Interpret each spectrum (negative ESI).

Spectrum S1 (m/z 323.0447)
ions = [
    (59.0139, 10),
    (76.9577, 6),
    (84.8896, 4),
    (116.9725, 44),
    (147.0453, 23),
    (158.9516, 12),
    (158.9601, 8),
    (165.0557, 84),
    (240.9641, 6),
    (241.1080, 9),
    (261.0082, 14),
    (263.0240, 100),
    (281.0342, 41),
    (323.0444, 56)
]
Neutral losses: C2H2O to 281.0342, C2H4O2 to 263.0240.

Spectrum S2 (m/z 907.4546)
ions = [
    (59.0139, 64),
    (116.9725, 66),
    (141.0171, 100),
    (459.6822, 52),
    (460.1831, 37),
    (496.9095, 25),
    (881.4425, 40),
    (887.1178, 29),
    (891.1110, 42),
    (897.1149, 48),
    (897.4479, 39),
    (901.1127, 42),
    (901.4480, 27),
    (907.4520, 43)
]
Unknown.

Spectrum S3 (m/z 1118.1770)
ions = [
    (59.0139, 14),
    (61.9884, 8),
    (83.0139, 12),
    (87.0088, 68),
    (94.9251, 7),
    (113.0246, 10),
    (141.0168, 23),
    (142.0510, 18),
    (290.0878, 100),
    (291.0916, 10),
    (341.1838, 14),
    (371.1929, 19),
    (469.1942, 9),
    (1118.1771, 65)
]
Not annotated.

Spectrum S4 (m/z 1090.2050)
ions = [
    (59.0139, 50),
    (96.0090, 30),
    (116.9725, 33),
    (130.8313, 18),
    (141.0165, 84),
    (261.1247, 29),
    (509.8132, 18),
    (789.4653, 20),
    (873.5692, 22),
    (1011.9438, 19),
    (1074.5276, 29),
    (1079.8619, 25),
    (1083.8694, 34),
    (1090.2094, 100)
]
Not annotated.

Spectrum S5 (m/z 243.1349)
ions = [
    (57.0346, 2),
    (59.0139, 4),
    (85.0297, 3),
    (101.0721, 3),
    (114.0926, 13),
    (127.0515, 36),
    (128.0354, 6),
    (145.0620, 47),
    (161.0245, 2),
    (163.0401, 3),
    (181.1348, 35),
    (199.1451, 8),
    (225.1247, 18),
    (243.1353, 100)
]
[M-H]- of C11H20N2O4; a weak lead is isocaproylglutamine, CC(C)CCC(=O)NC(CCC(N)=O)C(=O)O or something close to it. Class: Carboxylic acids and derivatives.
Structure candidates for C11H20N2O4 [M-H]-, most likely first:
- 0.30 hexanoylglutamine, CCCCCC(=O)NC(CCC(N)=O)C(=O)O
- 0.27 isocaproylglutamine, CC(C)CCC(=O)NC(CCC(N)=O)C(=O)O
- 0.43 something else
Fragment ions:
- 59.0139: C2H3O2-
- 85.0297: C4H5O2-
- 101.0721: C4H9N2O-
- 114.0926: C6H12NO-
- 127.0515: C5H7N2O2-
- 128.0354: C5H6NO3-
- 145.0620: C5H9N2O3- loss of C6H10O
- 181.1348: C10H17N2O- loss of CH2O3
- 199.1451: C10H19N2O2- loss of CO2
- 225.1247: C11H17N2O3- loss of H2O
- 243.1353: precursor

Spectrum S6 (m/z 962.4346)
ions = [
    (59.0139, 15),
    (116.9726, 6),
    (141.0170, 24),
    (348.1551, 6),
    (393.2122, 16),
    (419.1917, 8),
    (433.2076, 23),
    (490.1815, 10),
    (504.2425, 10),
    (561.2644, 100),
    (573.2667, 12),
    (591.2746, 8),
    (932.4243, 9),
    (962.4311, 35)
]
[M+Na-2H]- of C43H63N11O13; a weak lead is CC(C)CC(NC(=O)C(CC(C)C)NC(=O)C(CO)NC(=O)C(C)NC(=O)C(CO)NC(=O)C(CCC(=O)O)NC(=O)C(Cc1c[nH]c2ccccc12)NC(=O)C(N)Cc1cnc[nH]1)C(=O)O or something close to it. Another ion of the same compound would help confirm this.
Fragment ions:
- 59.0139: C2H3O2-
- 932.4243: C42H59N11NaO12- loss of CH2O
- 962.4311: precursor

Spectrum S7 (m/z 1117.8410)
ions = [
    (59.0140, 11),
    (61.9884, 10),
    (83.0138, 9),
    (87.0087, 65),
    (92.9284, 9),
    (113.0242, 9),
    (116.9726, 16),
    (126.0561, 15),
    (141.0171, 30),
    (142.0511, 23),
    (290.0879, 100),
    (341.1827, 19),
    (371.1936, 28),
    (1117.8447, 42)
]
Unknown.

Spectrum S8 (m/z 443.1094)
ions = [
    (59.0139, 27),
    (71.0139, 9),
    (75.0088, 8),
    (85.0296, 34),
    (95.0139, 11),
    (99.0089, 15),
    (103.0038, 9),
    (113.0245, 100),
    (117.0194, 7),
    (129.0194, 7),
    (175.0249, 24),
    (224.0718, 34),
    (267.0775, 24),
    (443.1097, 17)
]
Best ion formula, uncertain: C21H19N2O9-.
Fragment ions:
- 59.0139: C2H3O2-
- 71.0139: C3H3O2-
- 75.0088: C2H3O3-
- 85.0296: C4H5O2-
- 95.0139: C5H3O2-
- 99.0089: C4H3O3-
- 103.0038: C3H3O4-
- 113.0245: C5H5O3-
- 117.0194: C4H5O4-
- 129.0194: C5H5O4-
- 175.0249: C6H7O6-
- 224.0718: C14H10NO2-
- 267.0775: C15H11N2O3-
- 443.1097: precursor

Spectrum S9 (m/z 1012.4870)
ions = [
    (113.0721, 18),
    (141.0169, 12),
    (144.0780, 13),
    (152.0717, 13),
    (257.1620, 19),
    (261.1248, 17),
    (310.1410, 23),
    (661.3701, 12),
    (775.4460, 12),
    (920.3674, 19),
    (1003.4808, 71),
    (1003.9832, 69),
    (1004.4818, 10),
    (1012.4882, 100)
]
No confident match or formula.

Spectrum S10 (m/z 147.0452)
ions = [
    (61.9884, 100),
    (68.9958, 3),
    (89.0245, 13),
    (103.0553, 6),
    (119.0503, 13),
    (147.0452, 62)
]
The ion is C9H7O2-. Possibly formed in the source. Much of the strong signal is not assigned to this ion.

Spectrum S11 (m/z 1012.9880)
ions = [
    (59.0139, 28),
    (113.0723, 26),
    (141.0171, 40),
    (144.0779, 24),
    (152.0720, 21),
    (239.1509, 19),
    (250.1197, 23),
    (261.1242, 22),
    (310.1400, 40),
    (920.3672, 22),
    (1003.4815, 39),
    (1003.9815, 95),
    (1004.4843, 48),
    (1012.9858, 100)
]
Not annotated.

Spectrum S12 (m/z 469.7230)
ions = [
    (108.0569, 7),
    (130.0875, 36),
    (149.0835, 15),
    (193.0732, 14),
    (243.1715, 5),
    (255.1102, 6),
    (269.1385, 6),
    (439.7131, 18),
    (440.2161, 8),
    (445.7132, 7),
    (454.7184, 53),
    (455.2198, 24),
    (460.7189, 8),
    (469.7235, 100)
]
Neutral losses: CH2O to 439.7131.

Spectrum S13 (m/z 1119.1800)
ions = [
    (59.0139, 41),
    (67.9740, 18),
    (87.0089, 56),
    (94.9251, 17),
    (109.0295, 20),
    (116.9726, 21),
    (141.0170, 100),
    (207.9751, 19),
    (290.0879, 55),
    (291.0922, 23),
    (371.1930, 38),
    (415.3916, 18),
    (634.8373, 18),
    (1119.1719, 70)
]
Unknown.

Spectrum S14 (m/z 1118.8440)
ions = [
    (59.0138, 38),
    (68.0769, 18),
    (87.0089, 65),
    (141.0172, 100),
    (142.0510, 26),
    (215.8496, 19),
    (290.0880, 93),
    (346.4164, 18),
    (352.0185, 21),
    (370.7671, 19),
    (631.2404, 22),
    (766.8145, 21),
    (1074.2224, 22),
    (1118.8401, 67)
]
Not annotated.

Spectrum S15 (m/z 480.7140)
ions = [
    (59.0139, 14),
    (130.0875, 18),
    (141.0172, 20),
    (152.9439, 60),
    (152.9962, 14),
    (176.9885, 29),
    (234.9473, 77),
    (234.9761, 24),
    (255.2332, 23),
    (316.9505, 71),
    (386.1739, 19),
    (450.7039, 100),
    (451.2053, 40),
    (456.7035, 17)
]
Neutral losses: CH2O to 450.7039.
